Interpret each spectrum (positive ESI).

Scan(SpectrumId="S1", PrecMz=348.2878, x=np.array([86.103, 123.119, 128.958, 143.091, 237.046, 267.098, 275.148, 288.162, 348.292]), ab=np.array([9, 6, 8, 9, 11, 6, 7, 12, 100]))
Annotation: Tentative composition C22H38NO2+. A better scan would help confirm this. Retention 409 s.

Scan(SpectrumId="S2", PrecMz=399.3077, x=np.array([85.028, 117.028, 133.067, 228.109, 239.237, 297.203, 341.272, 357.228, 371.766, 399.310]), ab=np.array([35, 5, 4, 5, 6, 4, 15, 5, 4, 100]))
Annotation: Tentative composition C21H44NaO5+. This ion alone may not settle the call. Retention 395 s.

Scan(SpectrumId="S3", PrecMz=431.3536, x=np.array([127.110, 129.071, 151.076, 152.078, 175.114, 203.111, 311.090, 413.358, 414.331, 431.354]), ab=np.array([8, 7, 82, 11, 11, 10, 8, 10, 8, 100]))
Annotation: Tentative composition C28H47O3+. Estimated probability 0.60. Retention 398 s.
Peaks: 129.071 C10H9+; 151.076 C9H11O2+; 431.354 C28H47O3+ (precursor)

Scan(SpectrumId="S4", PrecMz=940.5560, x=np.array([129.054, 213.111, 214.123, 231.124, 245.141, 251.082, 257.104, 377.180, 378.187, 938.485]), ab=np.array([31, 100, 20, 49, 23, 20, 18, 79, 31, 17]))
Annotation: Tentative composition C45H82NO19+. A better scan would help confirm this. Estimated probability 0.74. Retention 392 s.
Peaks: 129.054 C6H9O3+; 213.111 C11H17O4+; 214.123 C14H16NO+; 231.124 C11H19O5+; 245.141 C15H19NO2+•; 377.180 C17H29O9+; 378.187 C27H24NO+

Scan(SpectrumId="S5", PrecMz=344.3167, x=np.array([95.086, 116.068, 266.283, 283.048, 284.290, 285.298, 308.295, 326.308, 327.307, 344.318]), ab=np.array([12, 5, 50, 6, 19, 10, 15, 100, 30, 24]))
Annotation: The ion is C20H42NO3+. A better scan would help confirm this. Retention 386 s.

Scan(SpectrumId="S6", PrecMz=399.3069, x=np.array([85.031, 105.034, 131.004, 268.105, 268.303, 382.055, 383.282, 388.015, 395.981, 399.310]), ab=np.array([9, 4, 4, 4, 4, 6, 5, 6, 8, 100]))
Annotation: Tentative composition C21H44NaO5+. This ion alone may not settle the call. Retention 393 s.

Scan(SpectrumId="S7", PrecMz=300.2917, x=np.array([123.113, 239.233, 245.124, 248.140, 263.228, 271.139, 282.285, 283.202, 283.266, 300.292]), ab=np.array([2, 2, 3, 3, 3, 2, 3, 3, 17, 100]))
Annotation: The ion is C18H38NO2+. Retention 399 s.

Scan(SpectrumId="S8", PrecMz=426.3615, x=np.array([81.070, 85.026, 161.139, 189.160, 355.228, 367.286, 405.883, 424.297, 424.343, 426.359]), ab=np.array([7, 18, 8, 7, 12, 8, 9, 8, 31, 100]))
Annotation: Tentative composition C25H48NO4+. A better scan would help confirm this. Retention 389 s.

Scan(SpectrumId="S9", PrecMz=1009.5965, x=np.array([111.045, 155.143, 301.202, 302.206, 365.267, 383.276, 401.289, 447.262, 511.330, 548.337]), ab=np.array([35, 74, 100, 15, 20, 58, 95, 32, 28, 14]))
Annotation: Small ions: 111.045 C6H7O2+. Retention 394 s.

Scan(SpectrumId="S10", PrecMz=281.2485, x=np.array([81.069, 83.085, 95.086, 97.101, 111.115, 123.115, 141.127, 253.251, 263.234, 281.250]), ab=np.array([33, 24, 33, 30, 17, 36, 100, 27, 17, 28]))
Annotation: The ion is C18H33O2+. A better scan would help confirm this. Estimated probability 0.95. Retention 391 s.
Peaks: 81.069 C6H9+; 83.085 C6H11+ loss of C12H22O2; 95.086 C7H11+ loss of C11H22O2; 97.101 C7H13+ loss of C11H20O2; 141.127 C9H17O+ loss of C9H16O; 253.251 C17H33O+ loss of CO; 281.250 C18H33O2+ (precursor)

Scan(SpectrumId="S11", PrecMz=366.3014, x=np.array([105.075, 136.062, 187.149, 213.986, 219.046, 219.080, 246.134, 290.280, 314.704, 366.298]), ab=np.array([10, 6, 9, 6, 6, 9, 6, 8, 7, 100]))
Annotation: Tentative composition C20H41NNaO3+. This ion alone may not settle the call. Retention 386 s.

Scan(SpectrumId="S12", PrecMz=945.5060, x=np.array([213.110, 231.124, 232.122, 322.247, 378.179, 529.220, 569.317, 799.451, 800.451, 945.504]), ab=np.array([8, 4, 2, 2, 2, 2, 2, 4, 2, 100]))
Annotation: Tentative composition C45H78NaO19+. This ion alone may not settle the call. Estimated probability 0.79. Retention 391 s.
Peaks: 213.110 C9H18NaO4+; 231.124 C11H19O5+; 945.504 C45H78NaO19+ (precursor)

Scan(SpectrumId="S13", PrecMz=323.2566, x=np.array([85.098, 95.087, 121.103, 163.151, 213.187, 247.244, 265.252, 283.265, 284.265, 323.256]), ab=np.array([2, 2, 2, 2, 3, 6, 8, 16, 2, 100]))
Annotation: Tentative composition C18H36NaO3+. Estimated probability 0.85. Retention 380 s.
Peaks: 247.244 C18H31+ loss of H5NaO3; 283.265 C18H35O2+ loss of HNaO; 323.256 C18H36NaO3+ (precursor)

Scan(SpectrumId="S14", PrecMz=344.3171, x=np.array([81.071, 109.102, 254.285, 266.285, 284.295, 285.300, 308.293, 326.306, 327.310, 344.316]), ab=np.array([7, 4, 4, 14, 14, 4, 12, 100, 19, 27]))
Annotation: Probably Cer 20:0;O2, C20H41NO3, as [M+H]+. Estimated probability 0.89. Retention 387 s.
Peaks: 81.071 C6H9+; 109.102 C8H13+; 254.285 C17H36N+ loss of C3H6O3; 266.285 C18H36N+ loss of C2H6O3; 284.295 C18H38NO+ loss of C2H4O2; 308.293 C20H38NO+ loss of 2 H2O; 326.306 C20H40NO2+ loss of H2O; 344.316 C20H42NO3+ (precursor)

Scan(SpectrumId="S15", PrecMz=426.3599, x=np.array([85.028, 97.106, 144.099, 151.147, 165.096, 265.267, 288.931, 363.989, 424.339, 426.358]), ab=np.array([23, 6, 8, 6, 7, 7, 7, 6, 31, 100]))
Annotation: The ion is C25H48NO4+. A better scan would help confirm this. Retention 395 s.

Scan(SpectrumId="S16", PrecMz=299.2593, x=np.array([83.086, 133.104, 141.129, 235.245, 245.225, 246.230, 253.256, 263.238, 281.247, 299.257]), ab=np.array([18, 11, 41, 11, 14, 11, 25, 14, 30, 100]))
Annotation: Tentative composition C18H35O3+. Retention 388 s.

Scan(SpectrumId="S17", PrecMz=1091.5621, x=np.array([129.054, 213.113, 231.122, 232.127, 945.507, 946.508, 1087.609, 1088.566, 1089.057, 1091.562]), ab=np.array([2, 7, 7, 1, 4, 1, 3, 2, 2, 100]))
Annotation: Likely formula C51H88O23 ([M+Na]+, ion C51H88NaO23+). This ion alone may not settle the call. Estimated probability 0.90. Retention 379 s.
Peaks: 129.054 C6H9O3+; 213.113 C11H17O4+; 1091.562 C51H88NaO23+ (precursor)

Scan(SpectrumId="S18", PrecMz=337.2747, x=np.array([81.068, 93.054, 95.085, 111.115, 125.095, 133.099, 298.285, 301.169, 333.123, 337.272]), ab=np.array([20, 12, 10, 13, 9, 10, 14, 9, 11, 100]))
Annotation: Tentative composition C21H37O3+. Retention 399 s.

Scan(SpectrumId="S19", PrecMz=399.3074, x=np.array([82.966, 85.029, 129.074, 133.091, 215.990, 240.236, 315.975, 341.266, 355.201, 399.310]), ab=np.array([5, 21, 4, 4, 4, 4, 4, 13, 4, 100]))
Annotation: Tentative composition C21H44NaO5+. This ion alone may not settle the call. Retention 394 s.

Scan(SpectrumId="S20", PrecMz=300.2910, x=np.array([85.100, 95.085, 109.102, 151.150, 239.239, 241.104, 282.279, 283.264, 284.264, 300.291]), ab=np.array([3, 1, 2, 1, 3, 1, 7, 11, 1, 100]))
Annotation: Likely Palmitoylethanolamide, CCCCCCCCCCCCCCCC(=O)NCCO or a close isomer (C18H37NO2, [M+H]+). Class: Organonitrogen compounds. Estimated probability 0.72. Retention 397 s.
Candidates for C18H37NO2 [M+H]+, with the chance of each: Palmitoylethanolamide, CCCCCCCCCCCCCCCC(=O)NCCO 0.72; 2-aminoethyl hexadecanoate, CCCCCCCCCCCCCCCC(=O)OCCN 0.04; not listed 0.24
Peaks: 85.100 C6H13+; 95.085 C7H11+; 109.102 C8H13+ loss of C10H25NO2; 282.279 C18H36NO+ loss of H2O; 283.264 C18H35O2+ loss of NH3; 300.291 C18H38NO2+ (precursor)

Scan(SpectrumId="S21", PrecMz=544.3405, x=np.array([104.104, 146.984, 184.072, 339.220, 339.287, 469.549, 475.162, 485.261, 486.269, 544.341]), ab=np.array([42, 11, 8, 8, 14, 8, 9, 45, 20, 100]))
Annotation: Probably LPC 18:1, C26H52NO7P, as [M+Na]+. Estimated probability 0.74. Retention 384 s.
Peaks: 146.984 C4H4O4P+; 485.261 C23H43NaO7P+ loss of C3H9N; 544.341 C26H52NNaO7P+ (precursor)

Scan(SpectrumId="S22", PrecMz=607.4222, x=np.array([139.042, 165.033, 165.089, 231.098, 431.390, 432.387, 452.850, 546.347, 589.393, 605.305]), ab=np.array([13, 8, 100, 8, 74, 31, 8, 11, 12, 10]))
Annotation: Tentative composition C35H59O8+. A better scan would help confirm this. Much of the strong signal is not assigned to this ion. Retention 412 s.

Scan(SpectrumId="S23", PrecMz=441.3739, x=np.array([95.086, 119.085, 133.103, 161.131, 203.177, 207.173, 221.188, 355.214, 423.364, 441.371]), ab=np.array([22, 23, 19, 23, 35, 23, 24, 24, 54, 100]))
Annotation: The ion is C30H49O2+. A better scan would help confirm this. Retention 390 s.

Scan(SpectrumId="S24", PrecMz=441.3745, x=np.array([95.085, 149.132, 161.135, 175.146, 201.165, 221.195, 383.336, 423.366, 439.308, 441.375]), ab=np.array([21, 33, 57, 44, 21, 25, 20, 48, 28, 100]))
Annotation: The ion is C30H49O2+. Retention 389 s.

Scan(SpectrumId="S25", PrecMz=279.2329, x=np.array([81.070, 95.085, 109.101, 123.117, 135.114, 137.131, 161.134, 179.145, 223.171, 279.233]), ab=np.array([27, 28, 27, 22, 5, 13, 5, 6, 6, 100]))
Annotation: Probably FA 18:3, C18H30O2, as [M+H]+. Estimated probability 0.79. Retention 408 s.
Peaks: 81.070 C6H9+ loss of C12H22O2; 95.085 C7H11+ loss of C11H20O2; 109.101 C8H13+ loss of C10H18O2; 123.117 C9H15+ loss of C9H16O2; 223.171 C14H23O2+ loss of C4H8; 279.233 C18H31O2+ (precursor)

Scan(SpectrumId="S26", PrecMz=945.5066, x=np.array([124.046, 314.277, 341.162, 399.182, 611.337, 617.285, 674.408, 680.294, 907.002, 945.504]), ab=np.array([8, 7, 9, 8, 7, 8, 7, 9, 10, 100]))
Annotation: Tentative composition C45H78NaO19+. This ion alone may not settle the call. Estimated probability 0.76. Retention 388 s.
Peaks: 399.182 C23H27O6+; 611.337 C30H52NaO11+; 617.285 C29H45O14+; 680.294 C30H48O17+•; 945.504 C45H78NaO19+ (precursor)

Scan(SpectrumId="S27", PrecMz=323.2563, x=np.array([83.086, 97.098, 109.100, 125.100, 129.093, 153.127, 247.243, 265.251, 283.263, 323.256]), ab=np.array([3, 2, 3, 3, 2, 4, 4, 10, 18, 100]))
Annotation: Tentative composition C18H36NaO3+. Estimated probability 0.85. Retention 381 s.
Peaks: 83.086 C6H11+; 153.127 C10H17O+ loss of C8H19NaO2; 247.243 C18H31+ loss of H5NaO3; 283.263 C18H35O2+ loss of HNaO; 323.256 C18H36NaO3+ (precursor)

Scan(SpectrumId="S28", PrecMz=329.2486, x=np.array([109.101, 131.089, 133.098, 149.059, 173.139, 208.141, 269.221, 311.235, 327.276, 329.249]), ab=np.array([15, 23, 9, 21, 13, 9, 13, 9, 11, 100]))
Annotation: Tentative composition C22H33O2+. Retention 420 s.

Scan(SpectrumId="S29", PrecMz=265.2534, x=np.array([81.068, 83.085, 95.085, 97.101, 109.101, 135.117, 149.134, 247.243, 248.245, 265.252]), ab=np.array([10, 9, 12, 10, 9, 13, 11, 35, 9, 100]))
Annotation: The ion is C18H33O+. A better scan would help confirm this. Estimated probability 0.98. Retention 380 s.
Peaks: 83.085 C6H11+ loss of C12H22O; 95.085 C7H11+ loss of C11H22O; 97.101 C7H13+ loss of C11H20O; 109.101 C8H13+ loss of C10H20O; 135.117 C10H15+ loss of C8H18O; 149.134 C11H17+ loss of C7H16O; 247.243 C18H31+ loss of H2O; 265.252 C18H33O+ (precursor)

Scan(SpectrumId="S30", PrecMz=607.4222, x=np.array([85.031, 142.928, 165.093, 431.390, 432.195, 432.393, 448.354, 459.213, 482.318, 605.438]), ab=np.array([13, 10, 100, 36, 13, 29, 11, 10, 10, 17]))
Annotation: The ion is C35H59O8+. Much of the strong signal is not assigned to this ion. Retention 415 s.

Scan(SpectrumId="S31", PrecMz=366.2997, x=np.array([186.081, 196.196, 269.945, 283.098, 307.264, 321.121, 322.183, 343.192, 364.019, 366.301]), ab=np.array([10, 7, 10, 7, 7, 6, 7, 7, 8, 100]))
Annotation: The ion is C20H41NNaO3+. This ion alone may not settle the call. Retention 388 s.

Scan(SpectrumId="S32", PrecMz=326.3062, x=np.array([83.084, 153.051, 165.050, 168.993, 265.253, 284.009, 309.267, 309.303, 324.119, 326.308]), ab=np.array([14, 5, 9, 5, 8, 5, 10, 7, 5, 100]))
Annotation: Tentative composition C20H40NO2+. Retention 406 s.

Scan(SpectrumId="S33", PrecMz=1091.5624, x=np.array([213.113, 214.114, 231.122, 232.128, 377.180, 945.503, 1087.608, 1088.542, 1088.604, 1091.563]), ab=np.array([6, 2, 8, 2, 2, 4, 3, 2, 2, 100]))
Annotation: Likely formula C51H88O23 ([M+Na]+, ion C51H88NaO23+). This ion alone may not settle the call. Estimated probability 0.90. Retention 378 s.
Peaks: 213.113 C11H17O4+; 945.503 C45H78NaO19+ loss of C6H10O4; 1091.563 C51H88NaO23+ (precursor)

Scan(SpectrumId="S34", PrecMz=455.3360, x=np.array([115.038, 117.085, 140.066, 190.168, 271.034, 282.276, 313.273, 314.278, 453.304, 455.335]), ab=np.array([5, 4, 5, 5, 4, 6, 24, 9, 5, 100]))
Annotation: Tentative composition C24H48NaO6+. A better scan would help confirm this. Retention 385 s.

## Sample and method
Sample origin: Homo sapiens
MS platform: impact
Preparation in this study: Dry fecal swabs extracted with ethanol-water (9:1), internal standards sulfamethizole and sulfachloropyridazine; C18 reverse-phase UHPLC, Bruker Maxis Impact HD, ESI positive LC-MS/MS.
This injection: clinical group: healthy; material: feces; extract: ethanol-water (9:1); time: day 12; method: C18 reverse phase, ESI positive, Maxis Impact HD
Study: Malawi Legume Study
MassIVE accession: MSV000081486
